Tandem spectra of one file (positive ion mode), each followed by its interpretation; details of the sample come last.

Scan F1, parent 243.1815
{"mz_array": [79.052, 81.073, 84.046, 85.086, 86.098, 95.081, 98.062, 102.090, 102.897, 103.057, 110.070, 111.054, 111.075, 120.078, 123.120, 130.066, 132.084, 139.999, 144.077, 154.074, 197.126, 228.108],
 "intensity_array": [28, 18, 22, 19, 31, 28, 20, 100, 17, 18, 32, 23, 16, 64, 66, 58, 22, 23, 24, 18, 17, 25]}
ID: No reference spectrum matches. No confident formula. Low-mass fragments fit 98.062 C5H8NO+, 86.098 C5H12N+, 84.046 C4H6NO+. Often a marker: 86.098 (leucine or isoleucine immonium), 84.046 (glutamate or glutamine fragment); isomers are possible. RT = 126 s

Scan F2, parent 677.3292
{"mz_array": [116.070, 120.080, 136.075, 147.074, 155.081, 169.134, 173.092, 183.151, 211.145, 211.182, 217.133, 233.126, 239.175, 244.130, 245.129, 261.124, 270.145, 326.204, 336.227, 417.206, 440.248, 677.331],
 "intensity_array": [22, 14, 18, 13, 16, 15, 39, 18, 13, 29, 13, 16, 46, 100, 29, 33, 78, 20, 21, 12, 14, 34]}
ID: [M+H]+ of C35H44N6O8; a weak lead is NC(Cc1ccc(O)cc1)C(=O)N1CCCC1C(=O)NC(Cc1ccccc1)C(=O)N1CCCC1C(=O)NCC(=O)N1CCCC1C(=O)O or something close to it. (p = 0.58). RT = 216 s.
Fragment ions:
  677.331 precursor
  270.145 C12H20N3O4+
  261.124 C14H17N2O3+
  245.129 C14H17N2O2+
  244.130 C10H18N3O4+
  239.175 C13H23N2O2+
  217.133 C13H17N2O+
  211.182 C12H23N2O+
  211.145 C11H19N2O2+
  183.151 C10H19N2O+
  173.092 C7H13N2O3+
  169.134 C9H17N2O+
  155.081 C7H11N2O2+
  136.075 C8H10NO+
  120.080 C8H10N+
  116.070 C5H10NO2+
Possible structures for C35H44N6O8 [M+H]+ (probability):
  NC(Cc1ccc(O)cc1)C(=O)N1CCCC1C(=O)NC(Cc1ccccc1)C(=O)N1CCCC1C(=O)NCC(=O)N1CCCC1C(=O)O 58%
  none of these 42%

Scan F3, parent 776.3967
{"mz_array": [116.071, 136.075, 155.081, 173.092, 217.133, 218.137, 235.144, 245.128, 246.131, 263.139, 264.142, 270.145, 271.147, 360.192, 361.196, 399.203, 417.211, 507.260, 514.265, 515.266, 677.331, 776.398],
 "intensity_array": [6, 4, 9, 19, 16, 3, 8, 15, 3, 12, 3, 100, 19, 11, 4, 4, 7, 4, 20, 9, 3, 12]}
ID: [M+H]+ of C40H53N7O9; a weak lead is CC(C)C(N)C(=O)NC(Cc1ccc(O)cc1)C(=O)N1CCCC1C(=O)NC(Cc1ccccc1)C(=O)N1CCCC1C(=O)NCC(=O)N1CCCC1C(=O)O or something close to it. (p = 0.50). RT = 222 s.
Fragment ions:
  776.398 precursor
  263.139 C14H19N2O3+
  245.128 C14H17N2O2+
  235.144 C13H19N2O2+
  217.133 C13H17N2O+
  173.092 C7H13N2O3+
  155.081 C7H11N2O2+
  136.075 C8H10NO+
  116.071 C5H10NO2+
Possible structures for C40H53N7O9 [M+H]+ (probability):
  CC(C)C(N)C(=O)NC(Cc1ccc(O)cc1)C(=O)N1CCCC1C(=O)NC(Cc1ccccc1)C(=O)N1CCCC1C(=O)NCC(=O)N1CCCC1C(=O)O 10%
  CC(C)C(NC(=O)C(N)Cc1ccc(O)cc1)C(=O)N1CCCC1C(=O)NC(Cc1ccccc1)C(=O)N1CCCC1C(=O)NCC(=O)N1CCCC1C(=O)O (in silico) 3%
  none of these 87%

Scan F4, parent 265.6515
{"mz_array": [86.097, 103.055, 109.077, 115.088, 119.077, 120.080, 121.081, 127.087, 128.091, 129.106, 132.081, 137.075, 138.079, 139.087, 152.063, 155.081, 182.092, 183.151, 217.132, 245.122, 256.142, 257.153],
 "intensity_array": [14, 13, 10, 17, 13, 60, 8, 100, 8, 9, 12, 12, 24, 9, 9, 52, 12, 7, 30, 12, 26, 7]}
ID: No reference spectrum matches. No confident formula. RT = 226 s

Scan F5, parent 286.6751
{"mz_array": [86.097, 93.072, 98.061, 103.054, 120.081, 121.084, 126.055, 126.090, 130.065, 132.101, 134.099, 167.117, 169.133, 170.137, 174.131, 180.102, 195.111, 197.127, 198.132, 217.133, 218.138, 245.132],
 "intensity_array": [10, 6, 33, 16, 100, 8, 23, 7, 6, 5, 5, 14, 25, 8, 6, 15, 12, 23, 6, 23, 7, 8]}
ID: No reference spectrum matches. No confident formula. Low-mass fragments fit 86.097 C5H12N+. RT = 236 s

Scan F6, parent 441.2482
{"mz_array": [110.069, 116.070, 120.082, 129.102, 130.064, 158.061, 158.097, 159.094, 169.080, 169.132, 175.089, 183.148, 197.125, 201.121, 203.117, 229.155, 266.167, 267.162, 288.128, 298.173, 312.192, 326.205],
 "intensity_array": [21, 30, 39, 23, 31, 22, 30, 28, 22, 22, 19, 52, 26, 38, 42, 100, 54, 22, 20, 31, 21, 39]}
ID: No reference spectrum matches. No confident formula. Low-mass fragments fit 116.070 C5H10NO2+. RT = 236 s

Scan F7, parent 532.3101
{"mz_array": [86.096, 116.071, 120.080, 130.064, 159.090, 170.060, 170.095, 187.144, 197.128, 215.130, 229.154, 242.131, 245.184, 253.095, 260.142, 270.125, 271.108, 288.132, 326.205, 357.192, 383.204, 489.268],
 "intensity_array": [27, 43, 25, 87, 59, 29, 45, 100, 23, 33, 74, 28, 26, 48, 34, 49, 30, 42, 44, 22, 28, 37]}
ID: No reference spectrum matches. No confident formula. Low-mass fragments fit 116.071 C5H10NO2+, 86.096 C5H12N+. Often a marker: 86.096 (leucine or isoleucine immonium); isomers are possible. RT = 244 s

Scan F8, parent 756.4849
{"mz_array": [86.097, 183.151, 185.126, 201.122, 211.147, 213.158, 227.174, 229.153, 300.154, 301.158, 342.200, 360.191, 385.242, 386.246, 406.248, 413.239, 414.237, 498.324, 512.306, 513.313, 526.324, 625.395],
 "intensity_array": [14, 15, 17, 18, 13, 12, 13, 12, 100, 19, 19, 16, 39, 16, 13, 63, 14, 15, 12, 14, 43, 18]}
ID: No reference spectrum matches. No confident formula. Low-mass fragments fit 86.097 C5H12N+. RT = 258 s

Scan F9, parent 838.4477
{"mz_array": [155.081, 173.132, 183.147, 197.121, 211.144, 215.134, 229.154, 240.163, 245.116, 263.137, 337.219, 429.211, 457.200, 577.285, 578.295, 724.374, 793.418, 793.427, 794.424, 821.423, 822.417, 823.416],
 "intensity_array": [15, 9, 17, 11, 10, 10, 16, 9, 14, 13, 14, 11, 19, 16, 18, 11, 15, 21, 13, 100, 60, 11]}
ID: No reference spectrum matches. No confident formula. Mass differences fit NH3 to 821.423, CH3NO to 793.427. RT = 273 s

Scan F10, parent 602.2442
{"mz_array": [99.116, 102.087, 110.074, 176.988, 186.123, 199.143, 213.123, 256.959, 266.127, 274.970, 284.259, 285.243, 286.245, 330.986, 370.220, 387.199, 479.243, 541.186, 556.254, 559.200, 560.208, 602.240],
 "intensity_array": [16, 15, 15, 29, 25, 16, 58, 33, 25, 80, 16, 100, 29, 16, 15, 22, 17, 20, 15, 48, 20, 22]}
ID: Ion C22H47NNaO12P2+, likely [M+Na]+ of C22H47NO12P2; structure open. This ion alone may not settle the call. (p = 0.75). RT = 334 s.
Fragment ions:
  559.200 C20H42NaO12P2+
  285.243 C17H33O3+
  284.259 C17H34NO2+
  99.116 C7H15+

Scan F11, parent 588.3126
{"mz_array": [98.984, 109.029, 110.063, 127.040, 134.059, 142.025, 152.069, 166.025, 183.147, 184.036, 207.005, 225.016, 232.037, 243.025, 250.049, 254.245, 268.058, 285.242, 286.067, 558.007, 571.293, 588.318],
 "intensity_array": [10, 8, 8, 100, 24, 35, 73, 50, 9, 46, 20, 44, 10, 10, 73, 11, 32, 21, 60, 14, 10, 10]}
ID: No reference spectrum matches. Candidate ion formulas, none certain: C30H47NNaO9+ (88% of fragment height). RT = 340 s

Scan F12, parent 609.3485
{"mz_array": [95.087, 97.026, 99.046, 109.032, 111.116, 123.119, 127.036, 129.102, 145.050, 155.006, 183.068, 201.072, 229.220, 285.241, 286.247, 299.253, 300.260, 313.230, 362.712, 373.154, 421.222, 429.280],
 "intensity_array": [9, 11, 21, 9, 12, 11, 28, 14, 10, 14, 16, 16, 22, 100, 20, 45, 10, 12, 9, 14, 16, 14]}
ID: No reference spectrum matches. No confident formula. Mass differences fit C12H20O10 to 285.241. Low-mass fragments fit 111.116 C8H15+, 99.046 C5H7O2+, 95.087 C7H11+. RT = 343 s

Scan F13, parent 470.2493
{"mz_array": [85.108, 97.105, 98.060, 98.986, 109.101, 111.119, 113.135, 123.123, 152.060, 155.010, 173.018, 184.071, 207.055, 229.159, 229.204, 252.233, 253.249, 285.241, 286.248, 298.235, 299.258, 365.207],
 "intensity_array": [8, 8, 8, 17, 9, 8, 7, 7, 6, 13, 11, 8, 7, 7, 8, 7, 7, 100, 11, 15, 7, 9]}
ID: Likely the lipid LPS 14:0 (C20H40NO9P, [M+H]+). (p = 0.75). RT = 347 s.
Fragment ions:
  365.207 C17H34O6P+
  299.258 C18H35O3+
  298.235 C17H32NO3+
  285.241 C17H33O3+
  252.233 C16H30NO+
  229.159 C16H21O+
  155.010 C3H8O5P+
  109.101 C8H13+
  98.986 H4O4P+
  98.060 C5H8NO+

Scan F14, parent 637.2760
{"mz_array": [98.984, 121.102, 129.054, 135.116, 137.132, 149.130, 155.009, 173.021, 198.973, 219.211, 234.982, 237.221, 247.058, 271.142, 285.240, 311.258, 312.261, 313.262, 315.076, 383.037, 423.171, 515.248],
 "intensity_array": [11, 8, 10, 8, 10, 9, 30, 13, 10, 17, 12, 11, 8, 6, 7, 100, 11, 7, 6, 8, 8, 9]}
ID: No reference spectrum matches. No confident formula. Low-mass fragments fit 121.102 C9H13+. RT = 347 s

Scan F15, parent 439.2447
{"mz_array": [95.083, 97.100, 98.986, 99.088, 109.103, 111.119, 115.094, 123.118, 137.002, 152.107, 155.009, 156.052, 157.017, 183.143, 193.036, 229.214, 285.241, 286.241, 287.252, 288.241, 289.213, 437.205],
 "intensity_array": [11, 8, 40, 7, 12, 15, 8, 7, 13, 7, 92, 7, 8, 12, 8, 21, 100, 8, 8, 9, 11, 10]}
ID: Best ion formula, uncertain: C20H40O8P+. Likely class: Glycerophospholipids. (p = 0.75). RT = 348 s.
Fragment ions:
  289.213 C19H29O2+
  285.241 C17H33O3+
  229.214 C14H29O2+
  155.009 C3H8O5P+
  123.118 C9H15+
  109.103 C8H13+
  98.986 H4O4P+
  97.100 C7H13+

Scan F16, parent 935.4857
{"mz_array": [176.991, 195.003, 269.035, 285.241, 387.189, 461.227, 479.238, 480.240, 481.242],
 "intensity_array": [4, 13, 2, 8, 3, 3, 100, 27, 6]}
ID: Best ion formula, uncertain: C40H82NaO18P2+. This ion alone may not settle the call. RT = 356 s

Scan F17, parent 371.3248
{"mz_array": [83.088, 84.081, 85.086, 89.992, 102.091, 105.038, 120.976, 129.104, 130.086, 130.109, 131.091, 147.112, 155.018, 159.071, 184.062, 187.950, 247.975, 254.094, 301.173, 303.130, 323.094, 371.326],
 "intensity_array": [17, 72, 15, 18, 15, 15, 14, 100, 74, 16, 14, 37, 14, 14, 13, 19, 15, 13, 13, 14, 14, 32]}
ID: The ion is C21H43N2O3+. RT = 361 s

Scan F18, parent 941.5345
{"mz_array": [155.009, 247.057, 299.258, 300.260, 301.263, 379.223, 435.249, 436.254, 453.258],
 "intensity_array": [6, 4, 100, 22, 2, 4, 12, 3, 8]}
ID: Likely the lipid LPG 15:0 (C21H43O9P, [2M+H]+). This ion alone may not settle the call. (p = 0.72). RT = 370 s.
Fragment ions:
  299.258 C18H35O3+
  155.009 C3H8O5P+

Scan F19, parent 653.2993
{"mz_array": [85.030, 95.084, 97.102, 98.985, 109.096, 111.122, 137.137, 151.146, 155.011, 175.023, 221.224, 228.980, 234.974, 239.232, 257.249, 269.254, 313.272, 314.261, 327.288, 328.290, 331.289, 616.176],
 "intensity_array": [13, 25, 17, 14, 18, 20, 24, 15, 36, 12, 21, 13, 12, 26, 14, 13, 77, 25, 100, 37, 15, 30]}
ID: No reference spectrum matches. No confident formula. Low-mass fragments fit 97.102 C7H13+, 85.030 C4H5O2+. RT = 385 s

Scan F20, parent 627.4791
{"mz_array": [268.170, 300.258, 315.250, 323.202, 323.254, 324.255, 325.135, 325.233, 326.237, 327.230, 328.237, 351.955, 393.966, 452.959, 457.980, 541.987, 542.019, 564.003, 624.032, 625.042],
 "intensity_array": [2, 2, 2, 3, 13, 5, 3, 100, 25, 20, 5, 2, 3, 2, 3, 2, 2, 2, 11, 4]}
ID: Best ion formula, uncertain: C34H68NaO8+. (p = 0.76). RT = 434 s.
Fragment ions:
  325.233 C17H34NaO4+
  323.254 C18H36NaO3+

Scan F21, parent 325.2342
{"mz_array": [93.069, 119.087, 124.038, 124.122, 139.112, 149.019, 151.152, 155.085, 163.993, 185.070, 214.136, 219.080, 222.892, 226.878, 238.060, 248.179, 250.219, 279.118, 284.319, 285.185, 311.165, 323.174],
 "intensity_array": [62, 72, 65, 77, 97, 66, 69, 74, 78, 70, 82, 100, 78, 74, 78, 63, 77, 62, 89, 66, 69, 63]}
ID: Best ion formula, uncertain: C19H33O4+. The call may need more than this one scan. Much of the strong signal is not assigned to this ion. RT = 435 s

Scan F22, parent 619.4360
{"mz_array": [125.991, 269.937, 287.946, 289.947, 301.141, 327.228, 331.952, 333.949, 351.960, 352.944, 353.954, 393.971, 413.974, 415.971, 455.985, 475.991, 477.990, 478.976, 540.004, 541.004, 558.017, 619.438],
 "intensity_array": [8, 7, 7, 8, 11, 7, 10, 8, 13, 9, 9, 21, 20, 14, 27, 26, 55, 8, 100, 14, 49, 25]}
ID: Best ion formula, uncertain: C31H64NaO10+. This ion alone may not settle the call. Much of the strong signal is not assigned to this ion. RT = 457 s

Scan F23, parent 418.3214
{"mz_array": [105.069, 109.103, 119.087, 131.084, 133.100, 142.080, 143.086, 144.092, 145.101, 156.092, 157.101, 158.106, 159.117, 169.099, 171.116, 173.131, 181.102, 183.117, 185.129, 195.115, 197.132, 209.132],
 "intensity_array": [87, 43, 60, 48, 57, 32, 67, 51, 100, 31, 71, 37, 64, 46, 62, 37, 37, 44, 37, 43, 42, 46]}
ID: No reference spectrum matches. Candidate ion formulas, none certain: C28H40N3+ (87% of fragment height). RT = 562 s

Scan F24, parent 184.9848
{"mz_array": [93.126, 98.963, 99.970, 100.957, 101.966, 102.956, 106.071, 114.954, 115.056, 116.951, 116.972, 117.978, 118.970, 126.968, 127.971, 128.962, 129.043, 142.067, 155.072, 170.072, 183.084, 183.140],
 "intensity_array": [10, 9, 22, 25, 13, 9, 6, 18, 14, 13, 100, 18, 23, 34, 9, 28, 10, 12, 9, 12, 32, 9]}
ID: Likely inorganic or metal-containing ion. (p = 0.80). RT = 783 s

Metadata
Source given for the study: environmental samples
Mass spectrometer: maXis
Preparation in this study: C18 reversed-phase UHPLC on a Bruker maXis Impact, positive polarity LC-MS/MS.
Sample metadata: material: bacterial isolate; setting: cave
Data set: Cave Bacteria Metabolic Profiling
